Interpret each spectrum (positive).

spec = Spectrum(Id=1, ParentMz=262.1647, mz=[55.054, 57.034, 59.049, 67.054, 71.049, 79.054, 81.070, 83.049, 93.070, 95.085, 97.064, 99.044, 99.080, 106.065, 107.086, 109.065, 109.101, 111.044, 111.080, 113.059, 121.101, 125.096, 127.075, 135.117, 137.059, 139.112, 145.101, 153.127, 163.111, 169.085, 181.121, 185.117, 191.107, 209.117, 227.127, 245.139], intensity=[627, 2725, 775, 1562, 971, 883, 2190, 1462, 1183, 596, 720, 584, 8511, 807, 1564, 1065, 1331, 2898, 1951, 4822, 1635, 1106, 8540, 771, 814, 891, 605, 1044, 1813, 727, 2925, 1541, 3110, 3037, 10000, 585], ion=["C4H7+", "C3H5O+", "C3H7O+", "C5H7+ (loss of C7H17NO5)", "C4H7O+ (loss of C8H17NO4)", "C6H7+ (loss of C6H17NO5)", "C6H9+ (loss of C6H15NO5)", "C5H7O+ (loss of C7H17NO4)", "C7H9+ (loss of C5H15NO5)", "C7H11+ (loss of C5H13NO5)", "C6H9O+ (loss of C6H15NO4)", "C5H7O2+ (loss of C7H17NO3)", "C6H11O+ (loss of C6H13NO4)", "", "C8H11+ (loss of C4H13NO5)", "C7H9O+ (loss of C5H15NO4)", "C8H13+ (loss of C4H11NO5)", "C6H7O2+ (loss of C6H17NO3)", "C7H11O+ (loss of C5H13NO4)", "C6H9O2+ (loss of C6H15NO3)", "C9H13+ (loss of C3H11NO5)", "C8H13O+ (loss of C4H11NO4)", "C7H11O2+ (loss of C5H13NO3)", "C10H15+ (loss of C2H9NO5)", "C8H9O2+ (loss of C4H15NO3)", "C9H15O+ (loss of C3H9NO4)", "C11H13+ (loss of CH11NO5)", "C10H17O+ (loss of C2H7NO4)", "C11H15O+ (loss of CH9NO4)", "C9H13O3+ (loss of C3H11NO2)", "C11H17O2+ (loss of CH7NO3)", "C10H17O3+ (loss of C2H7NO2)", "C12H15O2+ (loss of H9NO3)", "C12H17O3+ (loss of 2 H2O + NH3)", "C12H19O4+ (loss of H2O + NH3)", "C12H21O5+ (loss of NH3)"])
-> [M+NH4]+ of C12H20O5; probably 4-Oxododecanedioic acid, O=C(O)CCCCCCCC(=O)CCC(=O)O or a near isomer. (p = 0.76). tR 288 s.
Structure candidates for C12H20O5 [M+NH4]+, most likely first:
  4-Oxododecanedioic acid, O=C(O)CCCCCCCC(=O)CCC(=O)O (0.26)
  6-Oxododecanedioic acid, O=C(O)CCCCCC(=O)CCCCC(=O)O (0.07)
  none of these (0.67)

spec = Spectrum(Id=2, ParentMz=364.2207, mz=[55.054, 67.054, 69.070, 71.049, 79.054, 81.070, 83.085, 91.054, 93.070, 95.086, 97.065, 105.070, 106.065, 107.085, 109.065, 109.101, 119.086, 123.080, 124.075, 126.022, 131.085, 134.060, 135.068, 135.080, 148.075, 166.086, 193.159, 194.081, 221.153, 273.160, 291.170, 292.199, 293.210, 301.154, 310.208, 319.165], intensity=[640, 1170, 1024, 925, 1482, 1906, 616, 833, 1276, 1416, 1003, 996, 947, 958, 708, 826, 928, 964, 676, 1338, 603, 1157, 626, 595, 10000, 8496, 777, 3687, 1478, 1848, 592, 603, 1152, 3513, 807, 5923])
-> By mass alone: 135.080 C9H11O+, 131.085 C10H11+, 124.075 C7H10NO+, 123.080 C8H11O+, 119.086 C9H11+, 109.101 C8H13+, 109.065 C7H9O+, 107.085 C8H11+, 106.065 C7H8N+, 105.070 C8H9+, 97.065 C6H9O+, 95.086 C7H11+, 93.070 C7H9+, 91.054 C7H7+, 83.085 C6H11+, 81.070 C6H9+, 79.054 C6H7+, 71.049 C4H7O+, 69.070 C5H9+, 67.054 C5H7+, 55.054 C4H7+. No confident formula. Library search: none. tR 288 s.

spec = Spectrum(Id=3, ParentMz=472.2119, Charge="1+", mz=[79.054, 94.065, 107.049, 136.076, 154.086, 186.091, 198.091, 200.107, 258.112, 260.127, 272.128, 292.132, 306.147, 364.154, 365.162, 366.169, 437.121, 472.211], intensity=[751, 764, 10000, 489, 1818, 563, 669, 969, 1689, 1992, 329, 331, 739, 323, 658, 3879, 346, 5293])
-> Ranked ion formulas (unconfirmed): C29H30NO5+ (90% of fragment height). Under C29H30NO5+: fragments: 366.169 C22H24NO4+, 260.127 C15H18NO3+, 258.112 C15H16NO3+, 200.107 C13H14NO+, 198.091 C13H12NO+, 186.091 C12H12NO+, 154.086 C8H12NO2+, 136.076 C8H10NO+, 107.049 C7H7O+, 94.065 C6H8N+, 79.054 C6H7+. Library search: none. tR 291 s.

spec = Spectrum(Id=4, ParentMz=589.3019, mz=[136.076, 164.070, 180.102, 211.122, 225.138, 283.144, 343.164, 464.217, 465.226, 589.300], intensity=[1732, 1808, 548, 903, 535, 369, 10000, 637, 359, 5269], ion=["C8H10NO+", "C9H10NO2+", "C10H14NO2+", "C14H15N2+", "C15H17N2+", "", "C19H23N2O4+", "C26H30N3O5+ (loss of C7H11NO)", "", "C33H41N4O6+ (precursor)"])
-> Tentatively C=CC1=C(C)C(CC2=NC(=Cc3[nH]c(CC4NC(=O)C(C)=C4CC)c(C)c3CCC(=O)O)C(CCC(=O)O)=C2C)NC1=O (C33H40N4O6, [M+H]+). (p = 0.64). tR 293 s.
Structure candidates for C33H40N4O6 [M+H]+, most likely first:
  C=CC1=C(C)C(CC2=NC(=Cc3[nH]c(CC4NC(=O)C(C)=C4CC)c(C)c3CCC(=O)O)C(CCC(=O)O)=C2C)NC1=O (0.64)
  none of these (0.36)

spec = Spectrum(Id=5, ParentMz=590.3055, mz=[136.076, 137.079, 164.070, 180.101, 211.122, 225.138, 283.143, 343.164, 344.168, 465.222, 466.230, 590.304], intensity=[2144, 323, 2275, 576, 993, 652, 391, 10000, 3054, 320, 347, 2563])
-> Tentatively C=CC1=C(C)C(CC2=NC(=Cc3[nH]c(CC4NC(=O)C(C)=C4CC)c(C)c3CCC(=O)O)C(CCC(=O)O)=C2C)NC1=O (C33H40N4O6, [M+H]+). The selected precursor is its M+1 isotope peak. (p = 0.57). tR 294 s.

spec = Spectrum(Id=6, ParentMz=346.2583, mz=[55.054, 60.045, 67.054, 69.070, 79.054, 81.070, 91.054, 93.070, 95.085, 97.065, 99.080, 105.070, 107.049, 107.085, 109.065, 109.101, 119.086, 121.101, 123.080, 126.022, 131.085, 133.101, 139.111, 149.096, 151.039, 202.017, 223.075, 237.090, 251.069, 265.085, 269.080, 275.200, 293.208, 311.091, 328.121, 346.256], intensity=[1191, 8853, 1815, 872, 1484, 1776, 1454, 1644, 1219, 947, 1069, 1522, 2854, 1464, 1059, 1104, 925, 951, 1041, 832, 1021, 1077, 1032, 809, 1292, 918, 4771, 806, 3684, 1167, 1512, 2961, 1906, 10000, 945, 1981], ion=["C4H7+", "", "C5H7+", "C5H9+", "C6H7+", "C6H9+", "C7H7+", "C7H9+", "C7H11+", "C6H9O+", "C6H11O+", "C8H9+", "C7H7O+", "C8H11+", "C7H9O+", "C8H13+", "C9H11+", "C9H13+", "C8H11O+", "", "C10H11+", "C10H13+", "C9H15O+", "C10H13O+ (loss of C8H23NO4)", "C8H7O3+ (loss of C10H29NO2)", "", "", "", "", "", "", "C18H27O2+ (loss of H9NO3)", "", "", "", "C18H36NO5+ (precursor)"])
-> The ion is C18H36NO5+. A better scan would help confirm this. (p = 0.94). tR 294 s.

spec = Spectrum(Id=7, ParentMz=320.2065, mz=[67.054, 69.033, 79.054, 81.070, 93.070, 95.085, 97.065, 105.070, 106.065, 107.068, 109.065, 109.101, 111.044, 113.059, 115.076, 119.085, 123.080, 124.076, 125.060, 134.060, 139.075, 148.075, 149.079, 166.086, 167.090, 177.074, 194.081, 195.084, 213.127, 221.153, 231.137, 249.149, 267.159, 274.163, 285.169, 302.158], intensity=[720, 1057, 952, 1152, 1476, 830, 2671, 989, 2200, 1138, 921, 1174, 947, 1018, 731, 999, 1115, 847, 740, 1356, 1215, 10000, 8472, 7461, 6582, 713, 2976, 5767, 993, 1307, 1820, 3025, 1774, 3757, 1555, 3452], ion=["C5H7+", "C4H5O+", "C6H7+", "C6H9+", "C7H9+", "C7H11+", "C6H9O+", "C8H9+", "C7H8N+", "", "C7H9O+", "C8H13+", "C6H7O2+", "C6H9O2+", "C6H11O2+", "C9H11+", "C8H11O+ (loss of C7H19NO5)", "C7H10NO+ (loss of C8H20O5)", "C7H9O2+ (loss of C8H21NO4)", "C8H8NO+ (loss of C7H22O5)", "C8H11O2+ (loss of C7H19NO4)", "C9H10NO+ (loss of C6H20O5)", "", "C9H12NO2+ (loss of C6H18O4)", "", "", "", "", "", "C14H21O2+ (loss of CH9NO4)", "C15H19O2+ (loss of H11NO4)", "C15H21O3+ (loss of H9NO3)", "C15H23O4+ (loss of 2 H2O + NH3)", "", "C15H25O5+ (loss of H2O + NH3)", ""])
-> Tentative composition C15H30NO6+. Another ion of the same compound would help confirm this. (p = 0.62). tR 295 s.

spec = Spectrum(Id=8, ParentMz=613.2812, Charge="1+", mz=[55.054, 81.070, 93.070, 95.085, 105.070, 107.085, 119.085, 121.101, 126.022, 131.085, 133.101, 143.085, 145.101, 147.117, 157.101, 159.117, 169.101, 171.117, 173.132, 183.116, 185.132, 197.132, 199.148, 208.064, 209.132, 211.148, 213.163, 227.143, 227.179, 319.241, 337.252, 462.266, 480.277, 498.287, 516.298, 533.324], intensity=[561, 911, 732, 907, 1019, 1130, 873, 578, 7100, 768, 784, 565, 1087, 661, 1223, 1216, 518, 873, 522, 836, 1049, 507, 1382, 1285, 2339, 782, 864, 1558, 829, 2015, 3281, 10000, 6021, 3999, 1770, 498], ion=["C4H7+", "C6H9+", "C7H9+", "C7H11+", "C8H9+", "C8H11+", "C9H11+", "C9H13+", "C2H8NO3S+", "C10H11+", "C10H13+", "C11H11+", "C11H13+", "C11H15+", "C12H13+", "C12H15+", "C13H13+", "C13H15+", "C13H17+", "C14H15+", "C14H17+", "C15H17+", "C15H19+", "C7H14NO4S+", "", "C16H19+", "C16H21+", "C16H19O+", "C17H23+", "", "", "", "", "", "C26H46NO7S+ (loss of H3NO3S)", "C26H49N2O7S+ (loss of SO3)"])
-> The ion is C26H49N2O10S2+. (p = 0.97). tR 295 s.

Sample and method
Sample origin: Mus musculus
MS platform: Q Exactive
Study design: Liver and fecal samples were collected from mice fed a low-protein diet or a balanced control diet across the lifespan. The study examines how protein undernutrition changes the fecal and liver metabolome.
Data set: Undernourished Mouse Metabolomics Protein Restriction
